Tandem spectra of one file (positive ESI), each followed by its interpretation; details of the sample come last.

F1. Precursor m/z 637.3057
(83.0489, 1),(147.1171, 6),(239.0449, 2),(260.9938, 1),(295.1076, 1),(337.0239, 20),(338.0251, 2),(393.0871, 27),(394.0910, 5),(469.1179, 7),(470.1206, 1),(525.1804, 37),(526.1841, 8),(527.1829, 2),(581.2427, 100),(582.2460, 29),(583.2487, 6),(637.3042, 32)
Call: Best ion formula, uncertain: C33H51O8P2+. (p = 0.58). Eluted at 8.7 min.
Possible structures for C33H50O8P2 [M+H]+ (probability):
  CC(C)(C)c1ccc(OP2(=O)OCC3(CO2)COP(=O)(Oc2ccc(C(C)(C)C)cc2C(C)(C)C)OC3)c(C(C)(C)C)c1 (47%)
  something else (53%)
Assigned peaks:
  m/z 147.1171 C11H15+
  m/z 337.0239 C11H15O8P2+
  m/z 393.0871 C15H23O8P2+
  m/z 469.1179 C21H27O8P2+
  m/z 525.1804 C25H35O8P2+
  m/z 581.2427 C29H43O8P2+
  m/z 637.3042 C33H51O8P2+ (precursor)

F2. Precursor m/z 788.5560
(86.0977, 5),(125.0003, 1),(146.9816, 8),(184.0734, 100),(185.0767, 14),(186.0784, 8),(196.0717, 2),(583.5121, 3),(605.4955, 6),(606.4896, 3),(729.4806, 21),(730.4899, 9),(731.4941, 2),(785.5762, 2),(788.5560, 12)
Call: Best ion formula, uncertain: C44H80NNaO7P+. Likely class: Glycerophospholipids. (p = 0.58). Eluted at 8.8 min.
Assigned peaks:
  m/z 146.9816 C2H5NaO4P+
  m/z 605.4955 C41H65O3+
  m/z 729.4806 C41H71NaO7P+
  m/z 788.5560 C44H80NNaO7P+ (precursor)

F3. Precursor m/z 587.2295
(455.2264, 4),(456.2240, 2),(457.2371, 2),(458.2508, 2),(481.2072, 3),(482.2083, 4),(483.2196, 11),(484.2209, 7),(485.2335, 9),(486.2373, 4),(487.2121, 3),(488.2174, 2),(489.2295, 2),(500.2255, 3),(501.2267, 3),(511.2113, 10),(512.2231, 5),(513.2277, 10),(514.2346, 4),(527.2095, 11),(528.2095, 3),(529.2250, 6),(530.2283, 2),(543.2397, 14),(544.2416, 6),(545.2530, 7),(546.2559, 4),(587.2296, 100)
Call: Losses from the precursor: CO2 to 543.2397, C2H4O2 to 527.2095, C2H2O3 to 513.2277. Eluted at 9.0 min.

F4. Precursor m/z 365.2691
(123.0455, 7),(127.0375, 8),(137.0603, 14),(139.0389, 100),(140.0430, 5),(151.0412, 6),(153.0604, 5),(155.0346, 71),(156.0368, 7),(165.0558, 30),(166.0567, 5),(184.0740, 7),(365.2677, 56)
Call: Tentatively 1-(2,4,6-trihydroxyphenyl)hexadecan-1-one, CCCCCCCCCCCCCCCC(=O)c1c(O)cc(O)cc1O or a related isomer (C22H36O4, [M+H]+). Likely class: Organooxygen compounds. (p = 0.53). Eluted at 9.0 min.
Possible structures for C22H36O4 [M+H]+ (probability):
  1-(2,4,6-trihydroxyphenyl)hexadecan-1-one, CCCCCCCCCCCCCCCC(=O)c1c(O)cc(O)cc1O (33%)
  1-(2,3,4-trihydroxyphenyl)hexadecan-1-one, CCCCCCCCCCCCCCCC(=O)c1ccc(O)c(O)c1O (19%)
  something else (48%)
Assigned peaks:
  m/z 137.0603 C8H9O2+
  m/z 139.0389 C7H7O3+
  m/z 155.0346 C7H7O4+
  m/z 165.0558 C9H9O3+
  m/z 365.2677 C22H37O4+ (precursor)

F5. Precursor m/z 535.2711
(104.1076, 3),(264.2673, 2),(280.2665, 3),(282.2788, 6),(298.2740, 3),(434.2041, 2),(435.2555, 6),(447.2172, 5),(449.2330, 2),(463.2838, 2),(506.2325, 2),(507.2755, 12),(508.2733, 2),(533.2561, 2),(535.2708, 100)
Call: Losses from the precursor: CO to 507.2755. Fragments with one fitting formula: 104.1076 C5H14NO+. Commonly read as 104.1076 (choline), though other structures fit. Eluted at 9.1 min.

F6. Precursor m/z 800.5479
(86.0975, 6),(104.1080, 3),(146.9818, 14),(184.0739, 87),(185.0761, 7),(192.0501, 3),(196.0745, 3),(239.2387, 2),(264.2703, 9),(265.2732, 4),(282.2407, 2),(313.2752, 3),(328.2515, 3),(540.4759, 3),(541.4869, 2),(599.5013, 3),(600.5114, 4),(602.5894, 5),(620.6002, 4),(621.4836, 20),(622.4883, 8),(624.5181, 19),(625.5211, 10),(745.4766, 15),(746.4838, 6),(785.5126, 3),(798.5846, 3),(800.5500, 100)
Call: Losses from the precursor: C6H8O6 to 624.5181. Fragments with one fitting formula: 86.0975 C5H12N+. Eluted at 9.2 min.

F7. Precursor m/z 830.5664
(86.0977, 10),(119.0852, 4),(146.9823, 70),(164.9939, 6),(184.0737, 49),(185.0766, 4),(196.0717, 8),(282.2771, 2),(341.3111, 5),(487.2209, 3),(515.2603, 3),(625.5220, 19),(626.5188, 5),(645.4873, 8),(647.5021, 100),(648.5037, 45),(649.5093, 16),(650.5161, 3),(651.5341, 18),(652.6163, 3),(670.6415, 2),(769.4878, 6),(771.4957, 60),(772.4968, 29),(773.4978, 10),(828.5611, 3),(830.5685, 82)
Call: Likely the lipid PC 38:5 (C46H82NO8P, [M+Na]+). This scan alone may not settle the call. (p = 0.87). Eluted at 9.4 min.
Assigned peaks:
  m/z 119.0852 C9H11+
  m/z 146.9823 C2H5NaO4P+
  m/z 625.5220 C41H69O4+
  m/z 771.4957 C43H73NaO8P+

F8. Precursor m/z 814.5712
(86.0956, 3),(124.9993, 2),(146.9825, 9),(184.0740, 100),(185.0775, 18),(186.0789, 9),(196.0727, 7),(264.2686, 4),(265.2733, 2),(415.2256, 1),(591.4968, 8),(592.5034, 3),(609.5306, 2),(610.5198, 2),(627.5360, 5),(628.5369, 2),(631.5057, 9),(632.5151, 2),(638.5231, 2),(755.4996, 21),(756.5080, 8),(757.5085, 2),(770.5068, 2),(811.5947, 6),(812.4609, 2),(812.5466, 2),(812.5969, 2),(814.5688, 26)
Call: Best ion formula, uncertain: C46H82NNaO7P+. Likely class: Glycerophospholipids. (p = 0.68). Eluted at 9.5 min.
Assigned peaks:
  m/z 146.9825 C2H5NaO4P+
  m/z 264.2686 C18H34N+
  m/z 755.4996 C43H73NaO7P+
  m/z 814.5688 C46H82NNaO7P+ (precursor)

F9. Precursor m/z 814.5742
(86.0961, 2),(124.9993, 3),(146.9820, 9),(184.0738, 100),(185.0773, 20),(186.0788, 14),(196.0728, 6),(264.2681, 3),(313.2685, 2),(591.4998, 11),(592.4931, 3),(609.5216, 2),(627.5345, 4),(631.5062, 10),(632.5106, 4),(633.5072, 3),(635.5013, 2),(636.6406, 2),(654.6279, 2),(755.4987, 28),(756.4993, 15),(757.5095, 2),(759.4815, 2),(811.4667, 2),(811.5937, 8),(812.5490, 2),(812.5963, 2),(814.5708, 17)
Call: Best ion formula, uncertain: C46H82NNaO7P+. Likely class: Glycerophospholipids. (p = 0.68). Eluted at 9.6 min.
Assigned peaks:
  m/z 146.9820 C2H5NaO4P+
  m/z 755.4987 C43H73NaO7P+
  m/z 756.4993 C42H72NNaO7P+
  m/z 814.5708 C46H82NNaO7P+ (precursor)

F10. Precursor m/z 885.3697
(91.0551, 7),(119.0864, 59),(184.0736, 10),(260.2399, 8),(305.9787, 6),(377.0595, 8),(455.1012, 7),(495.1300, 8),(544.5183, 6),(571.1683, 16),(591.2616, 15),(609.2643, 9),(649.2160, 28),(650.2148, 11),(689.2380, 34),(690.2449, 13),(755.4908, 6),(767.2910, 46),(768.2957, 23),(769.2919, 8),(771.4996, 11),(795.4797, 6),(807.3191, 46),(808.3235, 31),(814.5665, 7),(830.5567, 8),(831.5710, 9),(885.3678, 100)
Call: Tentatively CC(C)(c1ccccc1)c1ccc(OP2(=O)OCC3(CO2)COP(=O)(Oc2ccc(C(C)(C)c4ccccc4)cc2C(C)(C)c2ccccc2)OC3)c(C(C)(C)c2ccccc2)c1 (C53H58O8P2, [M+H]+). (p = 0.52). Eluted at 9.7 min.
Possible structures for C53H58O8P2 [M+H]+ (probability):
  CC(C)(c1ccccc1)c1ccc(OP2(=O)OCC3(CO2)COP(=O)(Oc2ccc(C(C)(C)c4ccccc4)cc2C(C)(C)c2ccccc2)OC3)c(C(C)(C)c2ccccc2)c1 (52%)
  something else (48%)
Assigned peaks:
  m/z 91.0551 C7H7+
  m/z 119.0864 C9H11+
  m/z 184.0736 C9H12O4+•
  m/z 495.1300 C30H25O3P2+
  m/z 650.2148 C42H36O3P2+•
  m/z 690.2449 C45H40O3P2+•
  m/z 807.3191 C47H53O8P2+
  m/z 885.3678 C53H59O8P2+ (precursor)

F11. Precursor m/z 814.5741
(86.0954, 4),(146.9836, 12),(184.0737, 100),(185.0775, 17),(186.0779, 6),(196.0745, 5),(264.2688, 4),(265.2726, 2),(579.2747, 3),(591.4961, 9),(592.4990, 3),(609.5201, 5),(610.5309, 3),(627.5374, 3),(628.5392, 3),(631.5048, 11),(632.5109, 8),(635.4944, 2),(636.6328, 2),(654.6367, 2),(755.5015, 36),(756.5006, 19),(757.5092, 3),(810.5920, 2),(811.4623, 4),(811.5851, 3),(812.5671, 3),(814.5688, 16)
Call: Best ion formula, uncertain: C46H82NNaO7P+. Likely class: Glycerophospholipids. (p = 0.68). Eluted at 9.7 min.
Assigned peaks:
  m/z 146.9836 C4H4O4P+
  m/z 264.2688 C18H34N+
  m/z 755.5015 C43H73NaO7P+

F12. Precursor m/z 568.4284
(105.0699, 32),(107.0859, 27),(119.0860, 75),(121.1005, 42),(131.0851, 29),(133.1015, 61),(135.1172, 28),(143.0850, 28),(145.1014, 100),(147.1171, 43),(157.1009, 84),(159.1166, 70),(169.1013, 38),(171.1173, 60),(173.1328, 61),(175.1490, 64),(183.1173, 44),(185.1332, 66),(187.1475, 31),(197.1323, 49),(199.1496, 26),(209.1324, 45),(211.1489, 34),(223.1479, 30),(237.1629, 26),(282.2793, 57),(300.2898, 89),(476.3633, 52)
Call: Fragments with one fitting formula: 173.1328 C13H17+, 171.1173 C13H15+, 169.1013 C13H13+, 159.1166 C12H15+, 157.1009 C12H13+, 147.1171 C11H15+, 145.1014 C11H13+, 143.0850 C11H11+, 135.1172 C10H15+, 133.1015 C10H13+, 131.0851 C10H11+, 121.1005 C9H13+, 119.0860 C9H11+, 107.0859 C8H11+, 105.0699 C8H9+. Tentative formulas, best first: C36H59NO2P+ (100% of fragment height). Eluted at 9.9 min.

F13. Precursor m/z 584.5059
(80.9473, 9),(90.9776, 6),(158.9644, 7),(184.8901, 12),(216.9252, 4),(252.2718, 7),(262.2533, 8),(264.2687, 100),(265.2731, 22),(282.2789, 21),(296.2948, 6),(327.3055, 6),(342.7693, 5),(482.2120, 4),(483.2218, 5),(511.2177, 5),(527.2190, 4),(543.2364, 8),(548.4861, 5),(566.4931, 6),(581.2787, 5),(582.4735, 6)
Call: Tentative formulas, best first: C38H66NO3+ (43% of fragment height). If right, neutral C38H65NO3, [M+H]+. If C38H66NO3+: fragment formulas: 566.4931 C38H64NO2+, 548.4861 C38H62NO+, 327.3055 C24H39+, 296.2948 C19H38NO+, 282.2789 C18H36NO+, 264.2687 C18H34N+, 262.2533 C18H32N+. Eluted at 10.4 min.

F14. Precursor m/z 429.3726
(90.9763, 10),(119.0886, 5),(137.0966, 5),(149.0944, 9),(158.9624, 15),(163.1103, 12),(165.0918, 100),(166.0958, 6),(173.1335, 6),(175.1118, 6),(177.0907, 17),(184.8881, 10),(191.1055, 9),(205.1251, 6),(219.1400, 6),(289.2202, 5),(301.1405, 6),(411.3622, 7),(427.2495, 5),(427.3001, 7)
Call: The ion is C29H49O2+. This scan alone may not settle the call. (p = 0.96). Eluted at 10.4 min.
Assigned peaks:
  m/z 137.0966 C9H13O+
  m/z 165.0918 C10H13O2+
  m/z 173.1335 C13H17+
  m/z 175.1118 C12H15O+
  m/z 177.0907 C11H13O2+
  m/z 411.3622 C29H47O+

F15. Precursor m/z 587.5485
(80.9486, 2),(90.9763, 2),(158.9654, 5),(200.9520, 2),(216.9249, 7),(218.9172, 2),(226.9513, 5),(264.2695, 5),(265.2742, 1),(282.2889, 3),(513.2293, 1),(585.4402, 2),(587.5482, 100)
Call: Reads as inorganic or metal-containing ion. (p = 0.80). Eluted at 11.0 min.

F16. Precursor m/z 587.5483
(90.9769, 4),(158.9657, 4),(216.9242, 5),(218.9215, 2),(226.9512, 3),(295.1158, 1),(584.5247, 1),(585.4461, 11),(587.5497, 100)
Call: Reads as inorganic or metal-containing ion. (p = 0.80). Eluted at 11.2 min.

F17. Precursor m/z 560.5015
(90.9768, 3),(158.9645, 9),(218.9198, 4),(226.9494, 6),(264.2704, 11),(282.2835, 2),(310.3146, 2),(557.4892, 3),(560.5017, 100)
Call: The ion is C34H67NNaO3+. Another ion of the same compound would help confirm this. Eluted at 11.3 min.

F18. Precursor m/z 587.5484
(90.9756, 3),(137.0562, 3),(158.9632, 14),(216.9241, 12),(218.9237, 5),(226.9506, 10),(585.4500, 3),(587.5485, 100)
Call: Reads as inorganic or metal-containing ion. (p = 0.80). Eluted at 11.4 min.

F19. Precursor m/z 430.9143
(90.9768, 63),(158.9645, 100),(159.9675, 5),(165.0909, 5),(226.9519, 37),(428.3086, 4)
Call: Probably not a sample metabolite as such: salt cluster ion, C6H6O12Na7+. (p = 0.84). Eluted at 11.4 min.

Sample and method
Sample origin: Kyphosus
Mass spectrometer: maXis
Study design: Untargeted LC-MS/MS of digesta from gut subsections of Kyphosus fish (stomach, midgut, hindgut, pyloric caeca) to describe how gut metabolomes change along the gastrointestinal tract. The design is observational, with five fish sampled at several gut positions, paired with 16S microbiota profiling.
Sample metadata: material: gut digesta; method: polar C18, ESI positive, DDA, maXis HD; extract: 50% MeOH/H2O; gut section: midgut 1
Study: Fishgut Samples from Kona June 2019
